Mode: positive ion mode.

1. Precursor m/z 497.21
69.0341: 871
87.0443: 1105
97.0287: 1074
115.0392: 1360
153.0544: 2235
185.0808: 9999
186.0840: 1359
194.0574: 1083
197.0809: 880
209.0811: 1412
Small ions: 153.0544 C8H9O3+, 115.0392 C5H7O3+, 97.0287 C5H5O2+, 87.0443 C4H7O2+, 69.0341 C4H5O+. RT = 1.5 min

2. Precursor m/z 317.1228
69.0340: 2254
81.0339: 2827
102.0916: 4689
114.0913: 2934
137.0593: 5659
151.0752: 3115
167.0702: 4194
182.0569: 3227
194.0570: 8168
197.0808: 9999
Small ions: 114.0913 C6H12NO+, 102.0916 C5H12NO+, 81.0339 C5H5O+, 69.0340 C4H5O+. RT = 1.5 min

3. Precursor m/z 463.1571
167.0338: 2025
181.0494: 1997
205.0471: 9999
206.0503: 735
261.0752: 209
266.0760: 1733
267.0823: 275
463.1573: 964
Unknown. RT = 1.5 min

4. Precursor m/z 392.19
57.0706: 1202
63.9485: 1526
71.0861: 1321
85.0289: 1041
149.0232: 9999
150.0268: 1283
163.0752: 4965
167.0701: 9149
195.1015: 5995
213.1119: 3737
Small ions: 85.0289 C4H5O2+, 71.0861 C5H11+. RT = 1.6 min

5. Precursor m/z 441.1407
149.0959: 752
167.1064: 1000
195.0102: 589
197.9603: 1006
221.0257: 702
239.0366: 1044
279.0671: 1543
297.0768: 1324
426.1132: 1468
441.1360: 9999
Small ions: 149.0959 C10H13O+. RT = 1.6 min

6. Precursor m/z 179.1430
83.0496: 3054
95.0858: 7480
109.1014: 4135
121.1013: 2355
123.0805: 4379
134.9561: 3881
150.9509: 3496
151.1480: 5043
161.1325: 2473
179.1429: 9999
Small ions: 161.1325 C12H17+, 151.1480 C11H19+, 123.0805 C8H11O+, 109.1014 C8H13+, 95.0858 C7H11+, 83.0496 C5H7O+. RT = 1.7 min

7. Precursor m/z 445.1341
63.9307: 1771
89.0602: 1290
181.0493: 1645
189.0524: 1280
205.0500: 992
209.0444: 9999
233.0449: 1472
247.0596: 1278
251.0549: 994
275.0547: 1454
Small ions: 89.0602 C4H9O2+. RT = 1.7 min

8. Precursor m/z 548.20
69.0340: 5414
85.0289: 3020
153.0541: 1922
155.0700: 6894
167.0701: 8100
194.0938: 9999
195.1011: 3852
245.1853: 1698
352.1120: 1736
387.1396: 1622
Small ions: 155.0700 C8H11O3+, 85.0289 C4H5O2+, 69.0340 C4H5O+. RT = 1.7 min

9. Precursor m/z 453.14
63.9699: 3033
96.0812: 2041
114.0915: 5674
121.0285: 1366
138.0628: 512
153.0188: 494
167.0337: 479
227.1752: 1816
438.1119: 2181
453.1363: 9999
Small ions: 114.0915 C6H12NO+, 96.0812 C6H10N+. RT = 1.7 min

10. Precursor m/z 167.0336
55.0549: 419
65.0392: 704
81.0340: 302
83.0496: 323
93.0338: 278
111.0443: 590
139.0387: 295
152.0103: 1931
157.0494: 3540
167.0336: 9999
Small ions: 139.0387 C7H7O3+, 111.0443 C6H7O2+, 93.0338 C6H5O+, 83.0496 C5H7O+, 81.0340 C5H5O+, 65.0392 C5H5+. RT = 1.7 min

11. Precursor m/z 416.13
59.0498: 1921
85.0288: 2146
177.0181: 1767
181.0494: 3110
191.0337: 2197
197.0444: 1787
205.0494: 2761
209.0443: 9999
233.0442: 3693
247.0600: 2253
Small ions: 85.0288 C4H5O2+. RT = 1.8 min

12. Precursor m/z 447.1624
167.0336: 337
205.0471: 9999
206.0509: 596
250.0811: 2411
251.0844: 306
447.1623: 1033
No annotation. RT = 1.8 min

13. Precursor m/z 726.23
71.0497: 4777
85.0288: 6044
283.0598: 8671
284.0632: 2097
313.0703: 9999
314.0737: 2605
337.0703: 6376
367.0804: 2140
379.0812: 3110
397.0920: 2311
C33H41O18+; most likely C33H40O18 as [M+H]+. No structure assigned. The selected precursor is its M+1 isotope peak. RT = 1.8 min

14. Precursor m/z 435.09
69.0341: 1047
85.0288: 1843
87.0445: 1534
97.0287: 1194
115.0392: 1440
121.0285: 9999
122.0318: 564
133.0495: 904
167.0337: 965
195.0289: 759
Small ions: 133.0495 C5H9O4+, 115.0392 C5H7O3+, 97.0287 C5H5O2+, 87.0445 C4H7O2+, 85.0288 C4H5O2+, 69.0341 C4H5O+. RT = 1.9 min

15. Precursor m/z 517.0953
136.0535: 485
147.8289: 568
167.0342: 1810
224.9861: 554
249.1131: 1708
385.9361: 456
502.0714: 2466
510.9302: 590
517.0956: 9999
Not annotated. RT = 2.1 min

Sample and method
Species: Euphorbiaceae
MS platform: Q-Exactive Plus
Preparation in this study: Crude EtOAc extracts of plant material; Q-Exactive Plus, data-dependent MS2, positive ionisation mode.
Method: Q-Exactive Plus, ddMS2, positive mode
Setting: New Caledonia
Material: plant crude extract
Extract: ethyl acetate
Title: New Caledonian Euphorbiaceae part1
MassIVE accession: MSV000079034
